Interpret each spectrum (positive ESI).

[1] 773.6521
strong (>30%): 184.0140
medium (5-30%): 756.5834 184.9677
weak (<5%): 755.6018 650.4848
Probably SM 39:1;O2, C44H89N2O6P, as [M+H]+. A better scan would help confirm this. It comes off at 22.8 min.

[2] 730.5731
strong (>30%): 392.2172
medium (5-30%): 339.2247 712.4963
Best ion formula, uncertain: C41H81NO7P+. It comes off at 22.9 min.

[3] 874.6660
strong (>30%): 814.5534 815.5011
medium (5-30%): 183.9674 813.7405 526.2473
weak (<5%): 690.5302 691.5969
Best ion formula, uncertain: C52H93NO7P+. A better scan would help confirm this. Some main peaks are unassigned, so the spectrum may be mixed. It comes off at 22.9 min.

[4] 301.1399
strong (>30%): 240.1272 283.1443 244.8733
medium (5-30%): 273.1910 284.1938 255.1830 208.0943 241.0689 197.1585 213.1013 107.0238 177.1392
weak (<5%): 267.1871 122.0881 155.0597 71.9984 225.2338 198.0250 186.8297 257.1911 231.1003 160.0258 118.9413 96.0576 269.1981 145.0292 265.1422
Best ion formula, uncertain: C16H22NaO4+. A better scan would help confirm this. It comes off at 23.0 min.

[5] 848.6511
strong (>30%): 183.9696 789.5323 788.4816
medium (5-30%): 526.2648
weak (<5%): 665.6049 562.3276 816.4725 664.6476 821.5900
Best ion formula, uncertain: C50H91NO7P+. A better scan would help confirm this. Some main peaks are unassigned, so the spectrum may be mixed. It comes off at 22.7 min.

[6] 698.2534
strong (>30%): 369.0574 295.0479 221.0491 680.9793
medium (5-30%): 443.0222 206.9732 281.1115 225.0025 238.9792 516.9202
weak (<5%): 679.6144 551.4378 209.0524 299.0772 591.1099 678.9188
Reads as siloxane background ion. A better scan would help confirm this. It comes off at 23.1 min.

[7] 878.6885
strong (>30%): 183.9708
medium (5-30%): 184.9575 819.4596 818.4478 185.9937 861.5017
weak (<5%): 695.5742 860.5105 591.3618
Best ion formula, uncertain: C52H95NO7P+. What was isolated is the M+2 isotope of that ion. It comes off at 23.1 min.

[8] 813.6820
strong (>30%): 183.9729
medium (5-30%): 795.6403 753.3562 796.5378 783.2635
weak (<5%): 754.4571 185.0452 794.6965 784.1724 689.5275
Composition C47H94N2O6P+; not identified further. A better scan would help confirm this. Some main peaks are unassigned, so the spectrum may be mixed. It comes off at 22.8 min.

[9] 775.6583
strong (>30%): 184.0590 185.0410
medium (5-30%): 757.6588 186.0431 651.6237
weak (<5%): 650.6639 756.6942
Best ion formula, uncertain: C44H90N2O6P+. What was isolated is the M+2 isotope of that ion. It comes off at 22.7 min.

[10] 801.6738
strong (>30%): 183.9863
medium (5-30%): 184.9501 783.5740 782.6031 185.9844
Best ion formula, uncertain: C46H92N2O6P+. What was isolated is the M+2 isotope of that ion. It comes off at 22.6 min.

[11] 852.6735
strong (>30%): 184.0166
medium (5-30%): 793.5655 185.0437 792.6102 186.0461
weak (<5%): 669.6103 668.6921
Tentatively the lipid PC O-42:5 (C50H92NO7P, [M+H]+). What was isolated is the M+2 isotope of that ion. It comes off at 22.9 min.

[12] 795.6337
strong (>30%): 612.5690 736.5608 [C41H80NNaO6P+ (loss of C3H9N)]
medium (5-30%): 146.9818 [C2H5NaO4P+]
weak (<5%): 795.6353 [C44H89N2NaO6P+ precursor] 590.5889 572.5766
Likely formula C44H89N2O6P ([M+Na]+, ion C44H89N2NaO6P+). It comes off at 22.7 min.

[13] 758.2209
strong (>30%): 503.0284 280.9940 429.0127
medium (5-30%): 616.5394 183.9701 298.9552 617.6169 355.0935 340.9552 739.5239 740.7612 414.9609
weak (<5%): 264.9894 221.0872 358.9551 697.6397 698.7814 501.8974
Reads as siloxane background ion. A better scan would help confirm this. It comes off at 22.8 min.

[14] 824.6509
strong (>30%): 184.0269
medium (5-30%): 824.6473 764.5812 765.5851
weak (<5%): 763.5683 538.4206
Best ion formula, uncertain: C48H91NO7P+. A better scan would help confirm this. It comes off at 22.9 min.

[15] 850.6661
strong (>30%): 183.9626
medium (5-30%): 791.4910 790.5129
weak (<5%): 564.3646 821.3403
Best ion formula, uncertain: C50H93NO7P+. A better scan would help confirm this. It comes off at 23.0 min.

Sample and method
Mass spectrometer: LTQ Velos ETD
Run type: pooled QC
Method: LC-MS/MS lipidomics positive mode
Title: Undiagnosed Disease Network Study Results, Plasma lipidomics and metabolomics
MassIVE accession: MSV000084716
